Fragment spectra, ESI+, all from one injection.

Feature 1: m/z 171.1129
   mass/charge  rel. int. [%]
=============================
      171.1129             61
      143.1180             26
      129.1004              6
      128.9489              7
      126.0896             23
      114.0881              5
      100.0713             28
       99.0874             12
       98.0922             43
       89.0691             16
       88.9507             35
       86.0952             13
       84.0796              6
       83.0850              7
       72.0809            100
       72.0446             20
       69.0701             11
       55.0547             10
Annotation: Ion C8H15N2O2+, likely [M+H]+ of C8H14N2O2; structure open. Class: Carboxylic acids and derivatives. A better scan would help confirm this. It comes off at 7.5 min.
Assigned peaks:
55.0547 C4H7+
69.0701 C5H9+
72.0446 C3H6NO+ loss of C5H9NO
72.0809 C4H10N+ loss of C4H5NO2
83.0850 C6H11+ loss of C2H4N2O2
84.0796 C5H10N+ loss of C3H5NO2
86.0952 C5H12N+ loss of C3H3NO2
143.1180 C7H15N2O+ loss of CO
171.1129 precursor
Structure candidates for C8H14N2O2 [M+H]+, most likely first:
2-methyl-5-propan-2-yl-2,5-dihydropyrazine-3,6-diol, CC1N=C(O)C(C(C)C)N=C1O 38%
3-methyl-6-propylpiperazine-2,5-dione, CCCC1NC(=O)C(C)NC1=O 6%
2-(2-hydroxyethyl)-4-propyl-1,4-dihydroimidazol-5-one, CCCC1N=C(CCO)NC1=O 3%
none of these 53%

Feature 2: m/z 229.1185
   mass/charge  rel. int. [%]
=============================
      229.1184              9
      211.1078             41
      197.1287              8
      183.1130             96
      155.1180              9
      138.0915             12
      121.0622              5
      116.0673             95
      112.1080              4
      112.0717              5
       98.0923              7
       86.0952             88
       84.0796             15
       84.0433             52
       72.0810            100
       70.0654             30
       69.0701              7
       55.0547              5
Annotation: Ion C10H17N2O4+, likely [M+H]+ of C10H16N2O4; structure open. Class: Carboxylic acids and derivatives. A better scan would help confirm this. It comes off at 7.5 min.
Assigned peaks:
55.0547 C4H7+
69.0701 C5H9+
70.0654 C4H8N+
72.0810 C4H10N+
84.0433 C4H6NO+
84.0796 C5H10N+
86.0952 C5H12N+
138.0915 C8H12NO+ loss of C2H5NO3
155.1180 C8H15N2O+ loss of C2H2O3
229.1184 precursor
Structure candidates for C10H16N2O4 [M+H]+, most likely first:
3-(3,6-dioxo-5-propan-2-ylpiperazin-2-yl)propanoic acid, CC(C)C1NC(=O)C(CCC(=O)O)NC1=O 44%
Pyroglutamylvaline, CC(C)C(NC(=O)C1CCC(=O)N1)C(=O)O 7%
none of these 49%

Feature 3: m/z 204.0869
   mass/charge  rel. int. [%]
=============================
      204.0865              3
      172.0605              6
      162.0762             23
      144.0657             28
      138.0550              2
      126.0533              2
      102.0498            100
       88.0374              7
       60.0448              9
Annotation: Ion formula probably C8H14NO5+. The call may need more than this one scan. Some main peaks are unassigned, so the spectrum may be mixed. It comes off at 7.5 min.

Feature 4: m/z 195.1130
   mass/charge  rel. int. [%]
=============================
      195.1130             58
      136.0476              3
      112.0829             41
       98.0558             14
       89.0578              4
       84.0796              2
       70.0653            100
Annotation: Ion C10H15N2O2+, likely [M+H]+ of C10H14N2O2; structure open. A better scan would help confirm this. It comes off at 7.5 min.
Assigned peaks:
70.0653 C4H8N+
195.1130 precursor
Structure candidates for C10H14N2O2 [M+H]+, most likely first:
O=C1C2CCCN2C(=O)C2CCCN12 46%
none of these 54%

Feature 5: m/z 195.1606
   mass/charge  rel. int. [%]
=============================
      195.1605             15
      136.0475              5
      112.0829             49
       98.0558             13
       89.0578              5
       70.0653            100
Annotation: Ion formula probably C10H19N4+. It comes off at 7.5 min.
Assigned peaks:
70.0653 C4H8N+
195.1605 precursor

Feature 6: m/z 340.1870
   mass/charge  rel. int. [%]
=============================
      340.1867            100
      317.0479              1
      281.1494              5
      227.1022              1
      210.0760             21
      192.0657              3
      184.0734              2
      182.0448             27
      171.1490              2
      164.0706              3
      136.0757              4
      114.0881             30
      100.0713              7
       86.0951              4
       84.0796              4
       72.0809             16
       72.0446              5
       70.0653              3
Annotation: Ion formula probably C16H26N3O5+. It comes off at 7.6 min.
Assigned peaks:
70.0653 C4H8N+
72.0446 C3H6NO+
72.0809 C4H10N+
84.0796 C5H10N+
86.0951 C5H12N+
136.0757 C8H10NO+
164.0706 C9H10NO2+
171.1490 C9H19N2O+
182.0448 C8H8NO4+
210.0760 C10H12NO4+
227.1022 C10H15N2O4+
340.1867 precursor

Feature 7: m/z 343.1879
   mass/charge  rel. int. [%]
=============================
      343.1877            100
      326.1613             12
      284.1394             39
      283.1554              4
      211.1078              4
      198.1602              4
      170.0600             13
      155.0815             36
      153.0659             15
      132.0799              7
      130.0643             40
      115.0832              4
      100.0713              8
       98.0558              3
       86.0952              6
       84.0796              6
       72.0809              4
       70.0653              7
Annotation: [M+H]+ of C17H22N6O2; a weak lead is NC(N)=NCCCC1NC(=O)C(Cc2c[nH]c3ccccc23)NC1=O or something close to it. Class: Indoles and derivatives. It comes off at 7.6 min.
Assigned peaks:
70.0653 C4H8N+
72.0809 C4H10N+
84.0796 C5H10N+
86.0952 C5H12N+
130.0643 C9H8N+
132.0799 C9H10N+
153.0659 C7H9N2O2+
155.0815 C7H11N2O2+
170.0600 C11H8NO+
343.1877 precursor
Structure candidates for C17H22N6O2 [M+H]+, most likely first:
NC(N)=NCCCC1NC(=O)C(Cc2c[nH]c3ccccc23)NC1=O 59%
none of these 41%

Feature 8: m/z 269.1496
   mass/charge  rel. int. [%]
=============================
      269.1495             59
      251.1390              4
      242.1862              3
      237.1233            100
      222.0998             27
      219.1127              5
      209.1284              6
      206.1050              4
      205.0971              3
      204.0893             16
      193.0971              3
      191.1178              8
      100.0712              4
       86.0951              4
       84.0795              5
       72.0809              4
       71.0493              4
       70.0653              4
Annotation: Ion C13H21N2O4+, likely [M+H]+ of C13H20N2O4; structure open. It comes off at 7.6 min.

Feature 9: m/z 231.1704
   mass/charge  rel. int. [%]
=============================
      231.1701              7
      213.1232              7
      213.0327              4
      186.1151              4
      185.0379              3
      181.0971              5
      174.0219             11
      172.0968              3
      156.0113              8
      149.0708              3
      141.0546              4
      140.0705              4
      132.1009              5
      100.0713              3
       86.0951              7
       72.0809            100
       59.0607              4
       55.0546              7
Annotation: Ion formula probably C11H23N2O3+. This ion alone may not settle the call. It comes off at 7.7 min.
Assigned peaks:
55.0546 C4H7+
72.0809 C4H10N+
86.0951 C5H12N+
132.1009 C6H14NO2+ loss of C5H9NO
231.1701 precursor

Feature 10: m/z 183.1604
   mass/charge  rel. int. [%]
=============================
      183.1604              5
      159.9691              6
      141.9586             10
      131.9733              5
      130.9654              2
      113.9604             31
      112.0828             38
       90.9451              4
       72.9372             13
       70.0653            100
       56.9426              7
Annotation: Ion formula probably C9H19N4+. The call may need more than this one scan. It comes off at 7.7 min.
Assigned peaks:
70.0653 C4H8N+
183.1604 precursor

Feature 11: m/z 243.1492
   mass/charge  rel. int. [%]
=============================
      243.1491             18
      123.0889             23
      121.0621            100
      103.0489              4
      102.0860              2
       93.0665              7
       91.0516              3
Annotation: Ion formula probably C15H19N2O+. The call may need more than this one scan. Some main peaks are unassigned, so the spectrum may be mixed. It comes off at 7.7 min.

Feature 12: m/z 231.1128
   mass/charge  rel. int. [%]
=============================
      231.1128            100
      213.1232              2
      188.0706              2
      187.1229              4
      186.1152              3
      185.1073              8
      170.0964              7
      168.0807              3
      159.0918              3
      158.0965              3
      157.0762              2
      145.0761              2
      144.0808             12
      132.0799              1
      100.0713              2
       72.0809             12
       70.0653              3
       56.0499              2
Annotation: Ion C13H15N2O2+, likely [M+H]+ of C13H14N2O2; structure open. It comes off at 7.7 min.
Assigned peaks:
56.0499 C3H6N+
70.0653 C4H8N+
72.0809 C4H10N+
132.0799 C9H10N+ loss of C4H5NO2
144.0808 C10H10N+ loss of C3H5NO2
145.0761 C9H9N2+ loss of C4H6O2
157.0762 C10H9N2+ loss of C3H6O2
158.0965 C11H12N+ loss of C2H3NO2
159.0918 C10H11N2+ loss of C3H4O2
168.0807 C12H10N+ loss of CH5NO2
170.0964 C12H12N+ loss of CH3NO2
185.1073 C12H13N2+ loss of CH2O2
186.1152 C12H14N2+•
187.1229 C12H15N2+ loss of CO2
188.0706 C11H10NO2+ loss of C2H5N
231.1128 precursor
Structure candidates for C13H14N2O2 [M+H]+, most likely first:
Tetrahydroharman-3-carboxylic acid, CC1NC(C(=O)O)Cc2c1[nH]c1ccccc21 25%
CC1(C(=O)O)NCCC2C1=Nc1ccccc12 11%
O=C(O)C1CCCN1c1c[nH]c2ccccc12 (in silico) 4%
none of these 60%

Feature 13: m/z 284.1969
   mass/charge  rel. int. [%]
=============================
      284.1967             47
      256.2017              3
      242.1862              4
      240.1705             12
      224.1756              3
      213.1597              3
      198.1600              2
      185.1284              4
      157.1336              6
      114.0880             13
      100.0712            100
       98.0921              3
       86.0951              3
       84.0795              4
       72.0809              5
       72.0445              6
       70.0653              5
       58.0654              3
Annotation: Ion formula probably C14H26N3O3+. This ion alone may not settle the call. Some main peaks are unassigned, so the spectrum may be mixed. It comes off at 7.7 min.

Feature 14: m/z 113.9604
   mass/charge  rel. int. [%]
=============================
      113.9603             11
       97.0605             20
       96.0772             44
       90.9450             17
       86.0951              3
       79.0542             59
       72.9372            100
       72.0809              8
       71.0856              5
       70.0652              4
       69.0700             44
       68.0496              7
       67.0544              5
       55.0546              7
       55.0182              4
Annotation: Not annotated. It comes off at 7.8 min.

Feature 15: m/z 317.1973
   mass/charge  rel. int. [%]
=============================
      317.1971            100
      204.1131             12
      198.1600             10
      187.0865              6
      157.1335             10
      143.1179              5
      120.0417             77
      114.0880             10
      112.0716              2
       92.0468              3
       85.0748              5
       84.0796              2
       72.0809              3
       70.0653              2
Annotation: Ion formula probably C17H25N4O2+. It comes off at 7.8 min.
Assigned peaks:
72.0809 C4H10N+
85.0748 C4H9N2+
120.0417 C5H4N4+•
143.1179 C7H15N2O+
157.1335 C8H17N2O+
187.0865 C11H11N2O+
198.1600 C10H20N3O+
317.1971 precursor
Structure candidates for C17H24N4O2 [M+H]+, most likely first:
CC(=O)NCCCCN1CCCN2C(=O)c3ccccc3NC12 (in silico) 16%
none of these 84%

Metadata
Source: Caenorhabditis elegans
Instrument: Q Exactive HF
Preparation in this study: Methanol extraction of lyophilized worm pellets or spent medium; Vanquish UHPLC, Hypersil GOLD C18, water-acetonitrile with 0.1% formic acid; Q Exactive HF, positive mode, MS2 acquisition.
Study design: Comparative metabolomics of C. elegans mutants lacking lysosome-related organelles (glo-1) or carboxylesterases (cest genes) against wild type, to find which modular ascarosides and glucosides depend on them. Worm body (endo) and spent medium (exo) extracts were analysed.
Method: positive ion mode
Genotype: cest-33 mutant
Material: worm body (endo-metabolome)
Study: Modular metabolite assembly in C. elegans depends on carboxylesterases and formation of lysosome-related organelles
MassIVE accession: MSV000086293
